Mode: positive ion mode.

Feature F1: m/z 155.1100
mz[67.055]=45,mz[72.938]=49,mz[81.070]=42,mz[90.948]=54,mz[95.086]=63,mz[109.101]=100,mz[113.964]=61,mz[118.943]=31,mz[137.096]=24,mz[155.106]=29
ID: Formula: undetermined. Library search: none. tR 2.5 min.

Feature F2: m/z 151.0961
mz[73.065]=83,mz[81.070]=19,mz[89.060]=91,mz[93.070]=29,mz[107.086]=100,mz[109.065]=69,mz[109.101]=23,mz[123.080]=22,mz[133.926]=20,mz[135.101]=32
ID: Likely formula C6H14O4 ([M+H]+, ion C6H15O4+). Some main peaks are unassigned, so the spectrum may be mixed. tR 2.4 min.

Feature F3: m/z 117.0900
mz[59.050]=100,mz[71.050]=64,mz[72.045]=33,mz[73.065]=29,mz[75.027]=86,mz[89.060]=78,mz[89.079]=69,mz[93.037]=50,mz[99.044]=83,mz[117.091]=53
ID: Ion formula C6H13O2+; adduct and structure open. Some main peaks are unassigned, so the spectrum may be mixed. tR 2.2 min.

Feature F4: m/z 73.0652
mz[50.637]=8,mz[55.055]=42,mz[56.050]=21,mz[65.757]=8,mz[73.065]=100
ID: Likely formula C4H8O ([M+H]+, ion C4H9O+). Class: Organooxygen compounds. tR 2.3 min.
Ranked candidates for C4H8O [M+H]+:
2-methylpropanal, CC(C)C=O: 0.12
Butanone, CCC(C)=O: 0.12
Butanal, CCCC=O: 0.12
not listed: 0.64
Assigned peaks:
55.055 C4H7+
73.065 C4H9O+ (precursor)

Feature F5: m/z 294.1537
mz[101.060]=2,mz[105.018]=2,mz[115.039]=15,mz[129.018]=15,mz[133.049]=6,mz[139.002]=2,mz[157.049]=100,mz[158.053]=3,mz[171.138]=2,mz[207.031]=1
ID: Likely Triethyl citrate, CCOC(=O)CC(O)(CC(=O)OCC)C(=O)OCC (C12H20O7, [M+NH4]+). tR 2.2 min.
Ranked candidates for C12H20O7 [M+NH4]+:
Triethyl citrate, CCOC(=O)CC(O)(CC(=O)OCC)C(=O)OCC: 0.88
not listed: 0.12
Assigned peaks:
115.039 C5H7O3+
129.018 C5H5O4+
133.049 C5H9O4+
157.049 C7H9O4+

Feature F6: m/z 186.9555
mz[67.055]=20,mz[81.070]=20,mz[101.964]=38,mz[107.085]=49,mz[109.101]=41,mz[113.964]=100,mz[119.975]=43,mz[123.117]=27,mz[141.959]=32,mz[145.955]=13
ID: Likely inorganic or metal-containing ion. tR 2.2 min.

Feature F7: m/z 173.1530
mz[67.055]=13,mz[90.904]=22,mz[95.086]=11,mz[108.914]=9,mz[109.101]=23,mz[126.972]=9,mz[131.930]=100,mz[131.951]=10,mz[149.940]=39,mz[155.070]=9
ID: Likely formula C10H20O2 ([M+H]+, ion C10H21O2+). Some main peaks are unassigned, so the spectrum may be mixed. tR 2.3 min.

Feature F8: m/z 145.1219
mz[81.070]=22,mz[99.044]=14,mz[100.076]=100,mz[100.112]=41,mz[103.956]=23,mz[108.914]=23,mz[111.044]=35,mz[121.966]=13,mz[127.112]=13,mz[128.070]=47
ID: Likely formula C8H16O2 ([M+H]+, ion C8H17O2+). Some main peaks are unassigned, so the spectrum may be mixed. tR 2.2 min.

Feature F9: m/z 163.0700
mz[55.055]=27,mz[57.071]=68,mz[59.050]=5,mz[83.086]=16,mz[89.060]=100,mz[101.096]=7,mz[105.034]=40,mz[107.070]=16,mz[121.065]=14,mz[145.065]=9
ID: By mass alone: 107.070 C4H11O3+, 89.060 C4H9O2+, 59.050 C3H7O+. Often a marker: 89.060 (polyethylene glycol unit); isomers are possible. Formula: undetermined. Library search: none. tR 2.4 min.

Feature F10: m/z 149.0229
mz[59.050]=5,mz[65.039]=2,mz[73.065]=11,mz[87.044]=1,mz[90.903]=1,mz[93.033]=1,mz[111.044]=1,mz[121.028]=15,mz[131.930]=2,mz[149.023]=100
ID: Ion formula C8H5O3+; adduct and structure open. tR 2.4 min.

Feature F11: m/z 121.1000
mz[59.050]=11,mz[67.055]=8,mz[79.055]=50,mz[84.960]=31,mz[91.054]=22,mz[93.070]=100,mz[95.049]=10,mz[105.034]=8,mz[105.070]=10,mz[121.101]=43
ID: Ion formula C9H13+; adduct and structure open. A better scan would help confirm this. tR 2.4 min.
Ranked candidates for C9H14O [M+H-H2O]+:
2-methylocta-3,5,7-trien-2-ol, C=CC=CC=CC(C)(C)O: 0.10
nona-3,5,7-trien-2-ol, CC=CC=CC=CC(C)O: 0.07
2,6-dimethylhept-5-en-3-yn-2-ol, CC(C)=CC#CC(C)(C)O: 0.04
not listed: 0.79
Assigned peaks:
67.055 C5H7+
79.055 C6H7+
91.054 C7H7+
93.070 C7H9+
105.070 C8H9+
121.101 C9H13+ (precursor)

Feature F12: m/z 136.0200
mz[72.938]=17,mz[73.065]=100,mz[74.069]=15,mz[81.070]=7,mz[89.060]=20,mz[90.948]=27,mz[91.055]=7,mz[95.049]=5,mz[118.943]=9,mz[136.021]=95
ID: Best ion formula, uncertain: C7H6NS+. The call may need more than this one scan. Some main peaks are unassigned, so the spectrum may be mixed. tR 2.4 min.

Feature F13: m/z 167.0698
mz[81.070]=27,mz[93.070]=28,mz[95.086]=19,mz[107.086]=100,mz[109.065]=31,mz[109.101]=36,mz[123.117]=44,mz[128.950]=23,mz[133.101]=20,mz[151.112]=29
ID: Likely formula C9H10O3 ([M+H]+, ion C9H11O3+). tR 2.2 min.
Assigned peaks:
81.070 C6H9+
93.070 C7H9+
95.086 C7H11+
109.065 C7H9O+

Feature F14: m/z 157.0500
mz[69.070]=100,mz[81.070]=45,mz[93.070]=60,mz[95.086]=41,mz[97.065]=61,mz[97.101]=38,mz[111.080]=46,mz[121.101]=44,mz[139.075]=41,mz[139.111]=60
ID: By mass alone: 81.070 C6H9+, 69.070 C5H9+. Formula: undetermined. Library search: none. tR 2.4 min.

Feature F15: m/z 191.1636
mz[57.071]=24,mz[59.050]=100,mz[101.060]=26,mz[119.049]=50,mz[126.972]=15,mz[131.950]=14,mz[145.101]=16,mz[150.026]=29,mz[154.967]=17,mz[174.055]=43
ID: Likely formula C10H22O3 ([M+H]+, ion C10H23O3+). Some main peaks are unassigned, so the spectrum may be mixed. tR 2.1 min.

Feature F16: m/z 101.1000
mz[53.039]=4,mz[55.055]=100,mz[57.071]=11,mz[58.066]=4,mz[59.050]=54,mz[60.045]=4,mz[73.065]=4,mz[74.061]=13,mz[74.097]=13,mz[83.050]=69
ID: Formula: undetermined. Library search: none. tR 2.4 min.

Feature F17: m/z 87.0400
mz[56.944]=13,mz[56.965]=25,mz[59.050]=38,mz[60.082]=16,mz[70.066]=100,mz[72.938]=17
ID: Formula: undetermined. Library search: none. tR 2.3 min.

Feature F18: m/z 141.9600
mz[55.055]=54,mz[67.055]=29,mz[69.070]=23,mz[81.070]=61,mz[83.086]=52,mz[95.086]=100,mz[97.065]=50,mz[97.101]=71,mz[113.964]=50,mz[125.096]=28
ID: Formula: undetermined. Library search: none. tR 2.3 min.

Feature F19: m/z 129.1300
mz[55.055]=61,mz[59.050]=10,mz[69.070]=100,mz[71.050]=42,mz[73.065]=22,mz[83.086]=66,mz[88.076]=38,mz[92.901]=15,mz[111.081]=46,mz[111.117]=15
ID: By mass alone: 59.050 C3H7O+, 55.055 C4H7+. Formula: undetermined. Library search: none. tR 2.4 min.

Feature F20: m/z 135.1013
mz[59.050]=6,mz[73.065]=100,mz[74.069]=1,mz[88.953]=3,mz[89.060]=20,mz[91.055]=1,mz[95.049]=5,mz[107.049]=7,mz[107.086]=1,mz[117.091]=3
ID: Likely 2-(2-Ethoxyethoxy)ethanol, CCOCCOCCO (C6H14O3, [M+H]+). Class: Organooxygen compounds. tR 2.2 min.
Ranked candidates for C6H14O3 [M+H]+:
2-(2-Ethoxyethoxy)ethanol, CCOCCOCCO: 0.80
not listed: 0.20
Assigned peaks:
59.050 C3H7O+
73.065 C4H9O+
89.060 C4H9O2+

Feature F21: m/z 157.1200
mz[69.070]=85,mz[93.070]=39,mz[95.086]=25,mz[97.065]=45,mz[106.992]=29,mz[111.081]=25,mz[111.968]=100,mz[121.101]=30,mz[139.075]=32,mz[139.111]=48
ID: Ion formula C9H17O2+; adduct and structure open. tR 2.2 min.
Assigned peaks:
69.070 C5H9+
93.070 C7H9+
95.086 C7H11+
97.065 C6H9O+
111.081 C7H11O+
121.101 C9H13+
139.111 C9H15O+

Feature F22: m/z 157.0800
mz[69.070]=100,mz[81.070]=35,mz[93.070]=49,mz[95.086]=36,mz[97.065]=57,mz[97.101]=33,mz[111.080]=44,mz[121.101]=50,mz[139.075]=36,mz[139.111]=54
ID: By mass alone: 97.101 C7H13+, 95.086 C7H11+, 93.070 C7H9+, 81.070 C6H9+, 69.070 C5H9+. Formula: undetermined. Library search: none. tR 2.5 min.

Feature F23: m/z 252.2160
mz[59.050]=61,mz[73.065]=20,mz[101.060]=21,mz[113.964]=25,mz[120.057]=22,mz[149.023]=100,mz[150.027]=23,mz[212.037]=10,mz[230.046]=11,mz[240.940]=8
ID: Formula: undetermined. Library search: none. tR 2.2 min.

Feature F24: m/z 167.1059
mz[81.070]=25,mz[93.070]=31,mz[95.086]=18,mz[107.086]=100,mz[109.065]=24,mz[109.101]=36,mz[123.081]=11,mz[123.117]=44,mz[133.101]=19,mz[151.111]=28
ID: Likely formula C10H14O2 ([M+H]+, ion C10H15O2+). tR 2.4 min.
Ranked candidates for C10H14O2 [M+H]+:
Nepetalactone, CC1=COC(=O)C2C(C)CCC12: 0.07
Wine lactone, CC1=CC2OC(=O)C(C)C2CC1: 0.04
not listed: 0.89
Assigned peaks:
81.070 C6H9+
93.070 C7H9+
95.086 C7H11+
107.086 C8H11+
109.065 C7H9O+
109.101 C8H13+
123.081 C8H11O+
123.117 C9H15+

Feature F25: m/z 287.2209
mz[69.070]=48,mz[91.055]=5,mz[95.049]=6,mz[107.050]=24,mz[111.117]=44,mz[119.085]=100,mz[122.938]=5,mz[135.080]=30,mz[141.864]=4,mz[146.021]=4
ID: Likely 2,2,4-Trimethyl-1,3-pentadienol diisobutyrate, CC(C)C(=O)OCC(C)(C)C(OC(=O)C(C)C)C(C)C (C16H30O4, [M+H]+). tR 2.4 min.
Ranked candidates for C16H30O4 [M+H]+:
2,2,4-Trimethyl-1,3-pentadienol diisobutyrate, CC(C)C(=O)OCC(C)(C)C(OC(=O)C(C)C)C(C)C: 0.81
not listed: 0.19
Assigned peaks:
69.070 C5H9+
91.055 C7H7+
95.049 C6H7O+
107.050 C7H7O+
111.117 C8H15+
119.085 C9H11+
135.080 C9H11O+

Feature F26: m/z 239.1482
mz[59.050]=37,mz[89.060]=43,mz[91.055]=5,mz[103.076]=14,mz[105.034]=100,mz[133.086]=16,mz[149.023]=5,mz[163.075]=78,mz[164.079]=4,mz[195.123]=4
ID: Tentatively pentaethylene glycol, OCCOCCOCCOCCOCCO (C10H22O6, [M+H]+). tR 2.2 min.
Ranked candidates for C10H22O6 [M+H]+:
pentaethylene glycol, OCCOCCOCCOCCOCCO: 0.52
not listed: 0.48
Assigned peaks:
59.050 C3H7O+
89.060 C4H9O2+
91.055 C7H7+
103.076 C5H11O2+
105.034 C7H5O+
133.086 C6H13O3+
195.123 C8H19O5+

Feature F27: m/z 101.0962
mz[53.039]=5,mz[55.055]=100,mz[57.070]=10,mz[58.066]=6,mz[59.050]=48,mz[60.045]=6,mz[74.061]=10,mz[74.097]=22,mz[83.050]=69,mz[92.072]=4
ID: Likely formula C6H12O ([M+H]+, ion C6H13O+). tR 2.2 min.
Ranked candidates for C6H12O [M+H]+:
Methyl isobutyl ketone, CC(=O)CC(C)C: 0.46
not listed: 0.54
Assigned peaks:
53.039 C4H5+
55.055 C4H7+
57.070 C4H9+
59.050 C3H7O+

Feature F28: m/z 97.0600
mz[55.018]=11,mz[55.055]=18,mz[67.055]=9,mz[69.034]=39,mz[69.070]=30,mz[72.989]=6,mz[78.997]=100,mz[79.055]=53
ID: Formula: undetermined. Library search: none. tR 2.3 min.

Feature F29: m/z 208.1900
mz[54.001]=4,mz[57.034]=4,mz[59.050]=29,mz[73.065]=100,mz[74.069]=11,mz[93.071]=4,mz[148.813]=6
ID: Likely formula C10H22O3 ([M+NH4]+, ion C10H26NO3+). Class: Organooxygen compounds. tR 2.5 min.
Assigned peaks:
57.034 C3H5O+
59.050 C3H7O+
73.065 C4H9O+
93.071 C7H9+

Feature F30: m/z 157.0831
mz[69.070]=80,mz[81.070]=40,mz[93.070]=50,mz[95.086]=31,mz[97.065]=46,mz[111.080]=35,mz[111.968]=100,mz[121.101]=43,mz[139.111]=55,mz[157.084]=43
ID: Best ion formula, uncertain: C6H14NaO3+. A better scan would help confirm this. Some main peaks are unassigned, so the spectrum may be mixed. tR 2.1 min.

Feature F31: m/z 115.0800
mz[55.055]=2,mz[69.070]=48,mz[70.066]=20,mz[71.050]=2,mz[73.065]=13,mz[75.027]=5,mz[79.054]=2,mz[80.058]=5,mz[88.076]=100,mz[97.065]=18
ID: Formula: undetermined. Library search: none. tR 2.3 min.

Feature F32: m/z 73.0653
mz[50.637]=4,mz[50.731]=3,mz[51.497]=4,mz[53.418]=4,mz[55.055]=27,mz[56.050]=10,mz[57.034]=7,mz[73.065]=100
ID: Likely formula C4H8O ([M+H]+, ion C4H9O+). tR 2.5 min.
Ranked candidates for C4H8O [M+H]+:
2-methylpropanal, CC(C)C=O: 0.35
Butanone, CCC(C)=O: 0.11
not listed: 0.54
Assigned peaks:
55.055 C4H7+
57.034 C3H5O+
73.065 C4H9O+ (precursor)

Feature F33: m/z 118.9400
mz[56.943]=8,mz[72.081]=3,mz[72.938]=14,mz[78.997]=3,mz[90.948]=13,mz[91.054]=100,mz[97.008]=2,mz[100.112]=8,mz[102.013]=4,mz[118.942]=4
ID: Formula: undetermined. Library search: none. tR 2.1 min.

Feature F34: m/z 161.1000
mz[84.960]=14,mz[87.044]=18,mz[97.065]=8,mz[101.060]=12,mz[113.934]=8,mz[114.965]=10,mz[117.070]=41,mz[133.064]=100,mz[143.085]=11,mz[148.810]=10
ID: Formula: undetermined. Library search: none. tR 2.5 min.

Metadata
The study covers: Bacteria, Fungi
Instrument: Q Exactive Plus
Run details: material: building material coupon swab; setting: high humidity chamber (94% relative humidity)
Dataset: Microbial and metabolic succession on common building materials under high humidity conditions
Keywords: metabolomics, built environment
MassIVE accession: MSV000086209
